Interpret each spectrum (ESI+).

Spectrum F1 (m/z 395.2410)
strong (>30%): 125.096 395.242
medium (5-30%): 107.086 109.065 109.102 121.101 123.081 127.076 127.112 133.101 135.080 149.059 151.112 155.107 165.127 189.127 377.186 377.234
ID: Fragments with one fitting formula: 165.127 C11H17O+, 155.107 C9H15O2+, 151.112 C10H15O+, 135.080 C9H11O+, 133.101 C10H13+, 127.112 C8H15O+, 127.076 C7H11O2+, 125.096 C8H13O+, 123.081 C8H11O+, 121.101 C9H13+, 109.102 C8H13+, 109.065 C7H9O+, 107.086 C8H11+. It comes off at 193 s.

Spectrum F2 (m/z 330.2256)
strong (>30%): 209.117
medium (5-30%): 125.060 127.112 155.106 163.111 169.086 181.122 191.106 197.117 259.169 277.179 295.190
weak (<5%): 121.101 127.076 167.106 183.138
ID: Fragments with one fitting formula: 127.112 C8H15O+, 125.060 C7H9O2+. It comes off at 194 s.

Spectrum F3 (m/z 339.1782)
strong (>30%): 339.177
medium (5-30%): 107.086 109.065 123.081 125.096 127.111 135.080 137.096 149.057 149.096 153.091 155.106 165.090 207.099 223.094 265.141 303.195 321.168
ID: Fragments with one fitting formula: 149.096 C10H13O+, 135.080 C9H11O+, 125.096 C8H13O+, 123.081 C8H11O+, 109.065 C7H9O+, 107.086 C8H11+. It comes off at 195 s.

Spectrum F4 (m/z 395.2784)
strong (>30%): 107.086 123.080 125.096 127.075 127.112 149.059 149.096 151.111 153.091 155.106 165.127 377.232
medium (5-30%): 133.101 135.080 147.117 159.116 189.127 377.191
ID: Fragments with one fitting formula: 165.127 C11H17O+, 159.116 C12H15+, 149.096 C10H13O+, 147.117 C11H15+, 135.080 C9H11O+, 133.101 C10H13+, 127.112 C8H15O+, 127.075 C7H11O2+, 125.096 C8H13O+, 123.080 C8H11O+, 107.086 C8H11+. It comes off at 196 s.

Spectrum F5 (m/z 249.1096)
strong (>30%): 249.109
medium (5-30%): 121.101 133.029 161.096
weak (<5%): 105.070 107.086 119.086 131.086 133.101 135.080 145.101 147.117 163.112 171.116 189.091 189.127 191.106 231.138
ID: Fragments with one fitting formula: 163.112 C11H15O+, 147.117 C11H15+, 135.080 C9H11O+, 133.101 C10H13+, 121.101 C9H13+, 119.086 C9H11+, 107.086 C8H11+, 105.070 C8H9+. It comes off at 197 s.

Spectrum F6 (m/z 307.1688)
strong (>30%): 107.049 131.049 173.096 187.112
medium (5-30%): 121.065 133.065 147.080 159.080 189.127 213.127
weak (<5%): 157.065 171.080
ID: Fragments with one fitting formula: 121.065 C8H9O+, 107.049 C7H7O+. It comes off at 198 s.

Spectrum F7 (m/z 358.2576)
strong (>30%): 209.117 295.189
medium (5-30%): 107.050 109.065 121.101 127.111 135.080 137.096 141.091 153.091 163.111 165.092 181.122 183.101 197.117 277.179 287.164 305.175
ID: Fragments with one fitting formula: 141.091 C8H13O2+, 137.096 C9H13O+, 121.101 C9H13+, 109.065 C7H9O+, 107.050 C7H7O+. It comes off at 198 s.

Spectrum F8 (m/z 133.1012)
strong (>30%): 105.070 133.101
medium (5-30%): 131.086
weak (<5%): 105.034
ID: Fragments with one fitting formula: 131.086 C10H11+, 105.070 C8H9+. It comes off at 200 s.

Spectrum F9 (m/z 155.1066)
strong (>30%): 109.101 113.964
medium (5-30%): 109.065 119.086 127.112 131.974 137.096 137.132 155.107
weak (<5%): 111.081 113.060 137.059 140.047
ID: Fragments with one fitting formula: 127.112 C8H15O+, 109.101 C8H13+, 109.065 C7H9O+. It comes off at 200 s.

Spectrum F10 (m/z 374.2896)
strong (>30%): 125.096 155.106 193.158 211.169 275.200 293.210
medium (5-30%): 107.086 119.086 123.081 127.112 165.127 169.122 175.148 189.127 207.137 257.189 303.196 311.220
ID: Fragments with one fitting formula: 127.112 C8H15O+, 125.096 C8H13O+, 123.081 C8H11O+, 119.086 C9H11+, 107.086 C8H11+. It comes off at 200 s.

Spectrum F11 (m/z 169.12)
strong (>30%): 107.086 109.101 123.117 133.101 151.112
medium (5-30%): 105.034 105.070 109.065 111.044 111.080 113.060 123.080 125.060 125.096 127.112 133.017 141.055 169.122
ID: Fragments with one fitting formula: 127.112 C8H15O+, 125.096 C8H13O+, 123.080 C8H11O+, 111.080 C7H11O+, 109.065 C7H9O+. It comes off at 201 s.

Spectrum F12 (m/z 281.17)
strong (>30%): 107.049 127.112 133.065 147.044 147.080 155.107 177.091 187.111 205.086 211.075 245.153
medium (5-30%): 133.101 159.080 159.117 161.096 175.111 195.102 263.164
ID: Fragments with one fitting formula: 159.117 C12H15+, 133.101 C10H13+, 127.112 C8H15O+, 107.049 C7H7O+. It comes off at 202 s.

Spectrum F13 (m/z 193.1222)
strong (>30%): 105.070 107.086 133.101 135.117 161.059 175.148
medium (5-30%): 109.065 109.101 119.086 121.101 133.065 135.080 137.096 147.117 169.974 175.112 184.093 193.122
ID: Fragments with one fitting formula: 147.117 C11H15+, 137.096 C9H13O+, 135.117 C10H15+, 135.080 C9H11O+, 133.101 C10H13+, 121.101 C9H13+, 119.086 C9H11+, 109.101 C8H13+, 109.065 C7H9O+, 107.086 C8H11+, 105.070 C8H9+. It comes off at 202 s.

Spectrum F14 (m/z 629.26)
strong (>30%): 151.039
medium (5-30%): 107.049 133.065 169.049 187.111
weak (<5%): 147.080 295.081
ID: Fragments with one fitting formula: 107.049 C7H7O+. It comes off at 202 s.

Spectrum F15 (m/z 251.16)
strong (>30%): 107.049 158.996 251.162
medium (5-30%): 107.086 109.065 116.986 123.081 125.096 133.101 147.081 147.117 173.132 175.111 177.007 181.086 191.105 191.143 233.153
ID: Fragments with one fitting formula: 125.096 C8H13O+. It comes off at 203 s.

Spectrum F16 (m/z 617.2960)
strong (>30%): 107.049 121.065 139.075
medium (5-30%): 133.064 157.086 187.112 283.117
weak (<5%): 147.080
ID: Fragments with one fitting formula: 121.065 C8H9O+, 107.049 C7H7O+. It comes off at 203 s.

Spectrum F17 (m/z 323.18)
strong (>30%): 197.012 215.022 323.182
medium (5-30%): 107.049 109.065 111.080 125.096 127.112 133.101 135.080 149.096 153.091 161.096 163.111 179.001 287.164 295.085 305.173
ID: Fragments with one fitting formula: 149.096 C10H13O+, 135.080 C9H11O+, 133.101 C10H13+, 127.112 C8H15O+, 125.096 C8H13O+, 111.080 C7H11O+, 109.065 C7H9O+, 107.049 C7H7O+. It comes off at 204 s.

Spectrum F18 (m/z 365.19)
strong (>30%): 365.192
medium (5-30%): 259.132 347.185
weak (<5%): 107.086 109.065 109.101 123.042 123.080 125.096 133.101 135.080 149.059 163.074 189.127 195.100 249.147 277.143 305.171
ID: Fragments with one fitting formula: 133.101 C10H13+, 125.096 C8H13O+, 123.080 C8H11O+, 109.101 C8H13+, 109.065 C7H9O+, 107.086 C8H11+. It comes off at 204 s.

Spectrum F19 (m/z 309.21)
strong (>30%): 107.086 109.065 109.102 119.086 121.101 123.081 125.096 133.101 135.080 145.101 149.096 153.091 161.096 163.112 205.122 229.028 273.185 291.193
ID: Fragments with one fitting formula: 145.101 C11H13+, 133.101 C10H13+, 121.101 C9H13+, 119.086 C9H11+, 109.102 C8H13+, 109.065 C7H9O+, 107.086 C8H11+. It comes off at 205 s.

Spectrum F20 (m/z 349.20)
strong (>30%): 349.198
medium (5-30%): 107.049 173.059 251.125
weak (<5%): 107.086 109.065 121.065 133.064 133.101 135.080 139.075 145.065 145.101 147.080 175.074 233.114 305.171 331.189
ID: Fragments with one fitting formula: 145.101 C11H13+, 133.101 C10H13+, 121.065 C8H9O+, 109.065 C7H9O+, 107.086 C8H11+, 107.049 C7H7O+. It comes off at 205 s.

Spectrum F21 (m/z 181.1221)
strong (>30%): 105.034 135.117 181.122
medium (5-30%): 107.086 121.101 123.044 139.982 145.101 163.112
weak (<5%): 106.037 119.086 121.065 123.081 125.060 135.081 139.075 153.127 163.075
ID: Fragments with one fitting formula: 163.112 C11H15O+, 135.117 C10H15+, 135.081 C9H11O+, 125.060 C7H9O2+, 123.081 C8H11O+, 123.044 C7H7O2+, 121.101 C9H13+, 121.065 C8H9O+, 119.086 C9H11+, 107.086 C8H11+. It comes off at 206 s.

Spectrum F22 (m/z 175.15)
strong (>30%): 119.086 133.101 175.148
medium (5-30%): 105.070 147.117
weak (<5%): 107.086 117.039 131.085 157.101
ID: Fragments with one fitting formula: 133.101 C10H13+, 119.086 C9H11+, 107.086 C8H11+, 105.070 C8H9+. It comes off at 207 s.

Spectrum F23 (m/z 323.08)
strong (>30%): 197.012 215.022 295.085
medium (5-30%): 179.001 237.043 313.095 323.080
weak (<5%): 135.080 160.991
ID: Reads as metal adduct ion. Estimated probability 0.71. It comes off at 207 s.

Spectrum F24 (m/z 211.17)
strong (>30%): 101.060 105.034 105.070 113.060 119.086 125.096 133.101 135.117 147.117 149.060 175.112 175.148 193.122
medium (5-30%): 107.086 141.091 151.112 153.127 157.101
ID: Fragments with one fitting formula: 153.127 C10H17O+, 151.112 C10H15O+, 141.091 C8H13O2+, 135.117 C10H15+, 125.096 C8H13O+, 113.060 C6H9O2+, 107.086 C8H11+, 101.060 C5H9O2+. It comes off at 208 s.

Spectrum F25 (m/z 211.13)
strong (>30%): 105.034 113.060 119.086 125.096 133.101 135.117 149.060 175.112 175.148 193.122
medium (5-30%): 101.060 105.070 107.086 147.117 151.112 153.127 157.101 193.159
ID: Fragments with one fitting formula: 101.060 C5H9O2+. It comes off at 210 s.

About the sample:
Organisms in the study include: Homo sapiens, Felis catus
Instrument: qExactive
Extract: 70% methanol swab extract
Method: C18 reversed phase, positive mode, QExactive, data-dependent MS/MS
Title: Fermentation Festival Samples GNPS
